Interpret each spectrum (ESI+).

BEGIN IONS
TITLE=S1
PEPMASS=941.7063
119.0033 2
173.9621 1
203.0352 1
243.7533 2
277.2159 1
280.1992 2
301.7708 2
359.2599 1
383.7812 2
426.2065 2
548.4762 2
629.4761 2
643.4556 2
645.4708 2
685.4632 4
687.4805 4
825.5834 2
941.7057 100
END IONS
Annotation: No annotation. It comes off at 333 s. Energy setting: 35.

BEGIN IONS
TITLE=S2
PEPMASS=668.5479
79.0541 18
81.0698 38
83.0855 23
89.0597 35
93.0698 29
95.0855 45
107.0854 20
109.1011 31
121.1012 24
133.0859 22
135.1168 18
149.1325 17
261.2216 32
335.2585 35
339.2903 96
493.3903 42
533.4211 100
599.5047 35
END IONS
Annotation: Tentative composition C39H74NO7+. The spectrum may be mixed. It comes off at 329 s. Energy setting: 35.

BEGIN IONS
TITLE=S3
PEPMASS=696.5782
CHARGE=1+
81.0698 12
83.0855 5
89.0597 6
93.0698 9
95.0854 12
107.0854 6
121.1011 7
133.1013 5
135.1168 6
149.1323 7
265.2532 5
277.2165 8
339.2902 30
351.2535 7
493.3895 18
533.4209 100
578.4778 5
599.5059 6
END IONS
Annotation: Tentative composition C41H78NO7+. This scan alone may not settle the call. Some main peaks are unassigned, so the spectrum may be mixed. It comes off at 328 s. Energy setting: 35.

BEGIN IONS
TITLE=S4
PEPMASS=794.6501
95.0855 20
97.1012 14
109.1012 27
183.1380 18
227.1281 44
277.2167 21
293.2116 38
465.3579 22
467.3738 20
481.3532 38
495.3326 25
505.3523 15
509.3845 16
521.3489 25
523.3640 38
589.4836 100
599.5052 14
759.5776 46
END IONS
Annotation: Tentative composition C47H88NO8+. The spectrum may be mixed. It comes off at 331 s. Energy setting: 35.

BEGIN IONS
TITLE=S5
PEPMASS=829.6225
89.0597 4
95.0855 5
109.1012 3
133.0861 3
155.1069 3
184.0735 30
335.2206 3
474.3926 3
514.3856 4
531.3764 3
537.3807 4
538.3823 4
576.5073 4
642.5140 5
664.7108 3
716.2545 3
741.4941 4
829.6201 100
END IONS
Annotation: Tentatively the lipid SM 44:8;O2 (C49H85N2O6P, [M+H]+). It comes off at 327 s. Energy setting: 35.

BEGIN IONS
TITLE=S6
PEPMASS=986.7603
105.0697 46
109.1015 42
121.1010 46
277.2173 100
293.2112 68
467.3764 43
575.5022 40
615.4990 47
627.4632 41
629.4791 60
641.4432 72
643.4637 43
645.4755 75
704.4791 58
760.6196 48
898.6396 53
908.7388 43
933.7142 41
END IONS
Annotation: Fragments with one fitting formula: 109.1015 C8H13+, 105.0697 C8H9+. It comes off at 328 s. Energy setting: 35.

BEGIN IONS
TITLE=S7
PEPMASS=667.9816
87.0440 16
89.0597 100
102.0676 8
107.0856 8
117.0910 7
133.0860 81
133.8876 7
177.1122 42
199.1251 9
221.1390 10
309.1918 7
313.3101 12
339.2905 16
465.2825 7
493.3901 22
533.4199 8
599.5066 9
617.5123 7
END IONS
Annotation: Fragments with one fitting formula: 117.0910 C6H13O2+, 107.0856 C8H11+, 89.0597 C4H9O2+, 87.0440 C4H7O2+. The spectrum may be mixed. It comes off at 332 s. Energy setting: 35.

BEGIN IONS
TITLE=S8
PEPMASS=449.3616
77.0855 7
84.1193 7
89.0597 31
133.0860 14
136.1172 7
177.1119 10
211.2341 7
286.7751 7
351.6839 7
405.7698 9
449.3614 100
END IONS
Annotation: Tentative composition C26H50NaO4+. Another ion of the same compound would help confirm this. It comes off at 326 s. Energy setting: 35.

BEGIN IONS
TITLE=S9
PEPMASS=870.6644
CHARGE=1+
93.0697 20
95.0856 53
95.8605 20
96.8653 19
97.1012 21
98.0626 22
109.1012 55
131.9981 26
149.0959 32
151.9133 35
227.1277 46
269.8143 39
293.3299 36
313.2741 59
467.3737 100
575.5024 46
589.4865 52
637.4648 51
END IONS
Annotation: Fragments with one fitting formula: 149.0959 C10H13O+, 109.1012 C8H13+, 97.1012 C7H13+, 95.0856 C7H11+, 93.0697 C7H9+. It comes off at 328 s. Energy setting: 35.

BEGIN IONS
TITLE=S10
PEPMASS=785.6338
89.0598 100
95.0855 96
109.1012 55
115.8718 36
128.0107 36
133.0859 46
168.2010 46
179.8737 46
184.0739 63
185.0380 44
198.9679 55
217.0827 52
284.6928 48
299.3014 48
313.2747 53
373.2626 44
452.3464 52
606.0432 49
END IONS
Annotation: Fragments with one fitting formula: 109.1012 C8H13+, 95.0855 C7H11+, 89.0598 C4H9O2+. The spectrum may be mixed. It comes off at 327 s. Energy setting: 35.

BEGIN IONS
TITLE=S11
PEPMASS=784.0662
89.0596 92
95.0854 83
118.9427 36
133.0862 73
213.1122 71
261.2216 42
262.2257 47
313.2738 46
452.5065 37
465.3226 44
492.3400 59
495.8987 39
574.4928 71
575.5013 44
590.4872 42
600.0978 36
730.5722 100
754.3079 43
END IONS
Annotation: Fragments with one fitting formula: 95.0854 C7H11+, 89.0596 C4H9O2+. It comes off at 330 s. Energy setting: 35.

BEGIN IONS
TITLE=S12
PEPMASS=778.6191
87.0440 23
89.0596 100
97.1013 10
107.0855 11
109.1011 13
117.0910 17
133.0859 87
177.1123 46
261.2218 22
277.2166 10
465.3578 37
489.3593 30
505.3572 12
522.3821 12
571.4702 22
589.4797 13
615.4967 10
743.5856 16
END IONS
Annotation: Tentative composition C46H84NO8+. Another ion of the same compound would help confirm this. The spectrum may be mixed. It comes off at 326 s. Energy setting: 35.

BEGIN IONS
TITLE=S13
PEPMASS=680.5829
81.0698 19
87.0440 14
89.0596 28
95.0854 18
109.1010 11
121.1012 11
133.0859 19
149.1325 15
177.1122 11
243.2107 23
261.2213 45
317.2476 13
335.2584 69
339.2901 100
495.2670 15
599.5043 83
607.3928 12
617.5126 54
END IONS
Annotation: Likely formula C41H74O6 ([M+NH4]+, ion C41H78NO6+). It comes off at 335 s. Energy setting: 35.

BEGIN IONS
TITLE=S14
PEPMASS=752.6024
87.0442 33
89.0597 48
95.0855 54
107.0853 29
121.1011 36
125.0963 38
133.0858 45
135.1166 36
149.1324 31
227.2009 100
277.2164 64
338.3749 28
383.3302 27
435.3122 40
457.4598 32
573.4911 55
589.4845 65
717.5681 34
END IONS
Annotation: Fragments with one fitting formula: 149.1324 C11H17+, 125.0963 C8H13O+, 107.0853 C8H11+, 95.0855 C7H11+, 89.0597 C4H9O2+, 87.0442 C4H7O2+. The spectrum may be mixed. It comes off at 335 s. Energy setting: 35.

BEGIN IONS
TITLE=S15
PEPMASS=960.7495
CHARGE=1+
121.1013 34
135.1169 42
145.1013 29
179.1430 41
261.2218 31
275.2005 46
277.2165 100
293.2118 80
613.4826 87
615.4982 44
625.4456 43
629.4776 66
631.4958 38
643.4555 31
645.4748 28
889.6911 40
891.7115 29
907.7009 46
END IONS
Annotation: Fragments with one fitting formula: 145.1013 C11H13+. It comes off at 331 s. Energy setting: 35.

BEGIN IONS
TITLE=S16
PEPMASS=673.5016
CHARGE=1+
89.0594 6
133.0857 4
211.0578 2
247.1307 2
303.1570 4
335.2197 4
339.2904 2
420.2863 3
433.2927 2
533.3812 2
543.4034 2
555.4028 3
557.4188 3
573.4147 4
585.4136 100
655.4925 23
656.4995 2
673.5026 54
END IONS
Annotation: Tentative composition C39H70NaO7+. It comes off at 328 s. Energy setting: 35.

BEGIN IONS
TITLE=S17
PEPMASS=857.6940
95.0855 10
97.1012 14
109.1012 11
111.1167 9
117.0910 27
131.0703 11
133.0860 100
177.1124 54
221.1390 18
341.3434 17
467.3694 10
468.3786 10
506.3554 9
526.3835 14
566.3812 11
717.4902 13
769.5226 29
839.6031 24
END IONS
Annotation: Fragments with one fitting formula: 131.0703 C6H11O3+, 117.0910 C6H13O2+, 111.1167 C8H15+, 109.1012 C8H13+, 97.1012 C7H13+, 95.0855 C7H11+. The spectrum may be mixed. It comes off at 328 s. Energy setting: 35.

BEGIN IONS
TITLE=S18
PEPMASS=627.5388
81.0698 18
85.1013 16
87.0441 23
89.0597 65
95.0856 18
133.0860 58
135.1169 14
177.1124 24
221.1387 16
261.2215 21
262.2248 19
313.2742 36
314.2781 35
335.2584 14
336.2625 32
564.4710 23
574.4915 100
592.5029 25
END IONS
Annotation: Tentative composition C37H72NO6+. The selected precursor is its M+1 isotope peak. The spectrum may be mixed. It comes off at 330 s. Energy setting: 35.

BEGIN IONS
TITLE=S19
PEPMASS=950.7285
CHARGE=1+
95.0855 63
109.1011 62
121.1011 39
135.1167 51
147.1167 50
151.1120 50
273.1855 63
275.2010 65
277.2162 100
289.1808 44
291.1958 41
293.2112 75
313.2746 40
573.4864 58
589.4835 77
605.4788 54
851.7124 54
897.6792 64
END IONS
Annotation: Fragments with one fitting formula: 151.1120 C10H15O+, 147.1167 C11H15+, 109.1011 C8H13+, 95.0855 C7H11+. It comes off at 333 s. Energy setting: 35.

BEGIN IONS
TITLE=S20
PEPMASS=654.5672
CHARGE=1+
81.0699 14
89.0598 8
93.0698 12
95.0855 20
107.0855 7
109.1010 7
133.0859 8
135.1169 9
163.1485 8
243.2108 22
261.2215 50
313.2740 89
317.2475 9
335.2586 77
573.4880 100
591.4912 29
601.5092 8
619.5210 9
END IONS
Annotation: Likely formula C39H72O6 ([M+NH4]+, ion C39H76NO6+). It comes off at 330 s. Energy setting: 35.

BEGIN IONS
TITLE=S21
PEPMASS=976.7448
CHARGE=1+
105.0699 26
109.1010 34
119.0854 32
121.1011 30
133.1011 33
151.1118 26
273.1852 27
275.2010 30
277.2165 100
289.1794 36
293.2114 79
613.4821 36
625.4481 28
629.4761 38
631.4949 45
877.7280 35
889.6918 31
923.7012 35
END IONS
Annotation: Fragments with one fitting formula: 151.1118 C10H15O+, 119.0854 C9H11+, 109.1010 C8H13+, 105.0699 C8H9+. It comes off at 332 s. Energy setting: 35.

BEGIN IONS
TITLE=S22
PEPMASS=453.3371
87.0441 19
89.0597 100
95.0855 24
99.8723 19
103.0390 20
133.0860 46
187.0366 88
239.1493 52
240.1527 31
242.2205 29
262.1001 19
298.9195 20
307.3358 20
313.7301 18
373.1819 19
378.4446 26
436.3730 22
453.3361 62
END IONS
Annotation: Fragments with one fitting formula: 103.0390 C4H7O3+, 95.0855 C7H11+, 89.0597 C4H9O2+, 87.0441 C4H7O2+. It comes off at 333 s. Energy setting: 35.

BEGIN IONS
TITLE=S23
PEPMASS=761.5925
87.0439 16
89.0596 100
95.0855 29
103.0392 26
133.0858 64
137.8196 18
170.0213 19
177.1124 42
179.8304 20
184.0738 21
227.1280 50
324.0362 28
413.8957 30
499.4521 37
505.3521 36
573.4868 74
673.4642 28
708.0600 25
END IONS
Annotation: Fragments with one fitting formula: 103.0392 C4H7O3+, 95.0855 C7H11+, 89.0596 C4H9O2+, 87.0439 C4H7O2+. It comes off at 335 s. Energy setting: 35.

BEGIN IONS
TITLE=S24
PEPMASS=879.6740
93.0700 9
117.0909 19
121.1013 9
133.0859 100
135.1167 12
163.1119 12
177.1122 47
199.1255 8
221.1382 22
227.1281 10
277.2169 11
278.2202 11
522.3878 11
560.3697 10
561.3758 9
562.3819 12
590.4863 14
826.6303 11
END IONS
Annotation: Fragments with one fitting formula: 163.1119 C11H15O+, 117.0909 C6H13O2+, 93.0700 C7H9+. The spectrum may be mixed. It comes off at 329 s. Energy setting: 35.

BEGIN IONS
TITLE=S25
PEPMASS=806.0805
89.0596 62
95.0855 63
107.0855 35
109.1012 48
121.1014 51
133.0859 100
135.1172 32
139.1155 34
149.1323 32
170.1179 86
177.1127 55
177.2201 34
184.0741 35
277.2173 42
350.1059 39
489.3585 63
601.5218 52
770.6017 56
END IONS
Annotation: Fragments with one fitting formula: 170.1179 C9H16NO2+, 149.1323 C11H17+, 109.1012 C8H13+, 107.0855 C8H11+, 95.0855 C7H11+, 89.0596 C4H9O2+. It comes off at 330 s. Energy setting: 35.

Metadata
Species: Homo sapiens
Mass spectrometer: Obitrap ID-X Tribrid
Material: tibial bone
Time: 2-10 days (fresh, pre-placement)
Method: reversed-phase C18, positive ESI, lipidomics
Decomposition stage: Fresh
Clinical group: deceased body donor
Project: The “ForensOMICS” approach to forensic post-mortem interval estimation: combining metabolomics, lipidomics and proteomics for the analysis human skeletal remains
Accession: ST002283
